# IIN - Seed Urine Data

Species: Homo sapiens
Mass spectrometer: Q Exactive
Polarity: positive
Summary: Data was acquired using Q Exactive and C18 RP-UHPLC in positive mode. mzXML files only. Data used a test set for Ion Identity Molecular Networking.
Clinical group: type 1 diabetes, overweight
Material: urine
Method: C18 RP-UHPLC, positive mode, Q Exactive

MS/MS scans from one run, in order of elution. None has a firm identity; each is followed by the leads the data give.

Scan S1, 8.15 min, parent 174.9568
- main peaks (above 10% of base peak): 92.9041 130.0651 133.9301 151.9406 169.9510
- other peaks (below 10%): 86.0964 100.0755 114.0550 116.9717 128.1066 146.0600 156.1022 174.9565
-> Likely inorganic or metal-containing ion. This scan alone may not settle the call.

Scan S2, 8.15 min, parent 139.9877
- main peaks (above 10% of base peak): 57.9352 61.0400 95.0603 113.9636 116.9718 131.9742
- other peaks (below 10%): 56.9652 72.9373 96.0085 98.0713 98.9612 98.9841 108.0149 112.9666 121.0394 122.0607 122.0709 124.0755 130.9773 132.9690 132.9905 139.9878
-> Likely inorganic or metal-containing ion.

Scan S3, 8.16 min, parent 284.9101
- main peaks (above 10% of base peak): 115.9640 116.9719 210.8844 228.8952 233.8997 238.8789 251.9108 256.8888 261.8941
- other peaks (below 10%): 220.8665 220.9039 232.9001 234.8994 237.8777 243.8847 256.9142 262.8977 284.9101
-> Likely inorganic or metal-containing ion.

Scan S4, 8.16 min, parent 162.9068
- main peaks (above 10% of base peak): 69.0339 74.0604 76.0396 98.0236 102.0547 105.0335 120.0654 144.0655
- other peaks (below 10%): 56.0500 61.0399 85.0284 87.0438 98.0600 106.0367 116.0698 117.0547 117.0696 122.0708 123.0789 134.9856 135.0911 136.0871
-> Formula: undetermined. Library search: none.

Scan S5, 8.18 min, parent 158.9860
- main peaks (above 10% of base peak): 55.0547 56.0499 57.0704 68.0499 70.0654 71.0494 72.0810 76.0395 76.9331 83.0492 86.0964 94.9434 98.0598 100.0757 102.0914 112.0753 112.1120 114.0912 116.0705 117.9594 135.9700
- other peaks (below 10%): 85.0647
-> Formula: undetermined. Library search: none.

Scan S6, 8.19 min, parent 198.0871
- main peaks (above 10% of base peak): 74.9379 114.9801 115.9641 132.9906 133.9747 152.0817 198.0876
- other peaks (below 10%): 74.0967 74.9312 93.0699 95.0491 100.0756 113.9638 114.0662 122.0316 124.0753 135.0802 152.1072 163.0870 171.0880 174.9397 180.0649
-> Best ion formula, uncertain: C8H12N3O3+. This spectrum alone may not be enough to confirm it. Some main peaks are unassigned, so the spectrum may be mixed.

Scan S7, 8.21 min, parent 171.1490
- main peaks (above 10% of base peak): 72.0446 [C3H6NO+ (loss of C6H13N)] 84.0444 [C4H6NO+ (loss of C5H13N)] 89.0709 [C3H9N2O+ (loss of C6H10)] 95.0127 97.0648 [C6H9O+ (loss of C3H10N2)] 100.0757 [C5H10NO+ (loss of C4H9N)] 125.0708 130.0499 171.1491 [precursor]
- other peaks (below 10%): 55.0183 [C3H3O+ (loss of C6H16N2)] 55.0546 [C4H7+ (loss of C5H12N2O)] 82.0653 83.0855 [C6H11+ (loss of C3H8N2O)] 85.0283 108.0419 111.0441 112.0756 126.0909 [C7H12NO+ (loss of C2H7N)] 127.0391 148.9435 153.0651 154.0862
-> Ion formula C9H19N2O+; adduct and structure open.

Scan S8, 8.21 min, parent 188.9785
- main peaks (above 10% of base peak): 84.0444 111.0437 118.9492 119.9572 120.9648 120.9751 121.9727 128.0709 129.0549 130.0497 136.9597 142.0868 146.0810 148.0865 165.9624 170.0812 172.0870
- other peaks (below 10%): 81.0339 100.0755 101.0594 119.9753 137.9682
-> Likely inorganic or metal-containing ion. This scan alone may not settle the call.

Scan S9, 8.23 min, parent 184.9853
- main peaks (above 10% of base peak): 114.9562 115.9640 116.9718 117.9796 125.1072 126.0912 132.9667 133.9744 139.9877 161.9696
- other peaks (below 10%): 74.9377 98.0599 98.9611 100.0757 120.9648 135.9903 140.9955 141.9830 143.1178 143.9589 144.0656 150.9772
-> Likely inorganic or metal-containing ion.

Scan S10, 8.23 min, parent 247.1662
- main peaks (above 10% of base peak): 84.0445 91.0542 [C7H7+ (loss of C5H12N6)] 124.0869 [C6H10N3+ (loss of C6H9N3)] 129.0659 138.9810 182.9706
- other peaks (below 10%): 125.0903 134.9860 136.0755 148.0862 153.9679 164.9607 177.9668 237.0853
-> C12H19N6+; most likely C6H9N3 as [2M+H]+. No structure assigned. This ion alone may not settle the call.

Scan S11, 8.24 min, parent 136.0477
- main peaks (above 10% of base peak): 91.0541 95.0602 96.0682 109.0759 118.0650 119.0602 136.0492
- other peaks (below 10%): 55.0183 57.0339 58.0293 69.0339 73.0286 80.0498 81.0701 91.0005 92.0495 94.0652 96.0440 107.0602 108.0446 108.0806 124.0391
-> Low-mass fragments fit 81.0701 C6H9+, 73.0286 C3H5O2+, 69.0339 C4H5O+, 58.0293 C2H4NO+, 57.0339 C3H5O+, 55.0183 C3H3O+. Formula: undetermined. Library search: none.

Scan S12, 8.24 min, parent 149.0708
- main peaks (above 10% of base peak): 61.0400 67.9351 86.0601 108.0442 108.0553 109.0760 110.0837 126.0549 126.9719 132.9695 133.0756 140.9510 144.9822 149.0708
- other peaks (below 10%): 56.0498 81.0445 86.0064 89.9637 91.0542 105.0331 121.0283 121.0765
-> Best ion formula, uncertain: C8H9N2O+.

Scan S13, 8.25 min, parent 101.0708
- main peaks (above 10% of base peak): 59.0608 [C2H7N2+ (loss of C2H2O)] 60.0448 [C2H6NO+ (loss of C2H3N)] 61.0400
- other peaks (below 10%): 101.0709 [precursor]
-> Best ion formula, uncertain: C4H9N2O+.

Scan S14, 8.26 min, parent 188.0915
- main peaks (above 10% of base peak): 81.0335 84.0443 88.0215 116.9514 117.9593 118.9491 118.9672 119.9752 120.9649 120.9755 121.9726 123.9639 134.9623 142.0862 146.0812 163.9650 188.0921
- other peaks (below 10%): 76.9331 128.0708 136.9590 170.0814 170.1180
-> Best ion formula, uncertain: C8H14NO4+. Some main peaks are unassigned, so the spectrum may be mixed.

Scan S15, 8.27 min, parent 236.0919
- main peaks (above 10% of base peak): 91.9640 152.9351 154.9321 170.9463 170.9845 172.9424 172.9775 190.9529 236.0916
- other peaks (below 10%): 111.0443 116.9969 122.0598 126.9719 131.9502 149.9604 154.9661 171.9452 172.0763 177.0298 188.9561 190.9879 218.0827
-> Likely inorganic or metal-containing ion. This scan alone may not settle the call.

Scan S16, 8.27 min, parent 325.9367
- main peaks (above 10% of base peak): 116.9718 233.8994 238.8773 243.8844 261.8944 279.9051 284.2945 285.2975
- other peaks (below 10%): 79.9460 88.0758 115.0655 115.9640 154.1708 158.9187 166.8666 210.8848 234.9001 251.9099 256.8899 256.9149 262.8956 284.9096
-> Likely inorganic or metal-containing ion.

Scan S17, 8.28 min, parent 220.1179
- main peaks (above 10% of base peak): 88.0392 [C3H6NO2+ (loss of C6H12O3)] 90.0550 [C3H8NO2+ (loss of C6H10O3)] 105.0334 [C7H5O+ (loss of C2H13NO4)] 130.0499 [C5H8NO3+ (loss of C4H10O2)] 137.9226 155.9333 156.9697 173.9439
- other peaks (below 10%): 80.9479 84.0444 84.0807 [C5H10N+ (loss of C4H8O5)] 113.9636 117.8588 124.0756 136.9967 145.0655 156.9321 178.9491 180.0649 184.0964 [C9H14NO3+ (loss of 2 H2O)] 202.1072 [C9H16NO4+ (loss of H2O)]
-> [M+H]+ of C9H17NO5; best candidate, uncertain: pantothenic acid, CC(C)(CO)C(O)C(=O)NCCC(=O)O.
Candidates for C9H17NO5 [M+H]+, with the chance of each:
- pantothenic acid, CC(C)(CO)C(O)C(=O)NCCC(=O)O (63%)
- none of these (37%)

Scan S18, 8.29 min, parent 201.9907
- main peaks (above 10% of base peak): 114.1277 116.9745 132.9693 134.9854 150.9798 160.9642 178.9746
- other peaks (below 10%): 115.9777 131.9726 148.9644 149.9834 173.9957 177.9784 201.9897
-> Likely inorganic or metal-containing ion.

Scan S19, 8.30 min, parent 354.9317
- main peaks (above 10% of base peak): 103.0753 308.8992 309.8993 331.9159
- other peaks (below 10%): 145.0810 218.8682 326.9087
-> Likely inorganic or metal-containing ion.

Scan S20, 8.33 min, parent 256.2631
- main peaks (above 10% of base peak): 69.0701 [C5H9+ (loss of C11H25NO)] 70.0655 [C4H8N+ (loss of C12H26O)] 84.0809 [C5H10N+ (loss of C11H24O)] 256.2630 [precursor]
- other peaks (below 10%): 53.9509 55.0547 [C4H7+] 57.0704 [C4H9+ (loss of C12H25NO)] 71.0856 [C5H11+ (loss of C11H23NO)] 81.0701 [C6H9+ (loss of C10H25NO)] 83.0855 [C6H11+ (loss of C10H23NO)] 89.0596 97.1013 [C7H13+ (loss of C9H21NO)] 108.8944 111.0442 113.1243 115.9642 133.0860 168.8787 195.8818 212.0491 214.9611 233.9004
-> Best ion formula, uncertain: C16H34NO+.

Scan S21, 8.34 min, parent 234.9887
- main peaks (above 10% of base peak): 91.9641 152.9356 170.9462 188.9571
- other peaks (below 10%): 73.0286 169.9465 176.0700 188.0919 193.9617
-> Likely inorganic or metal-containing ion.

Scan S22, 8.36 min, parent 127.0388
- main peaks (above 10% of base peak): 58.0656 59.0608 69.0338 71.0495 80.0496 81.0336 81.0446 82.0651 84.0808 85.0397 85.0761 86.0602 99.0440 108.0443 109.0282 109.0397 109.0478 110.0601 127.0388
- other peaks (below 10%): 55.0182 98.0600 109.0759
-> Neutral losses: H2O to 109.0282, CO to 99.0440, CH2O2 to 81.0336. Low-mass fragments fit 99.0440 C5H7O2+, 85.0397 C3H5N2O+, 81.0446 C4H5N2+, 81.0336 C5H5O+, 71.0495 C4H7O+, 69.0338 C4H5O+, 55.0182 C3H3O+. Formula: undetermined. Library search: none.
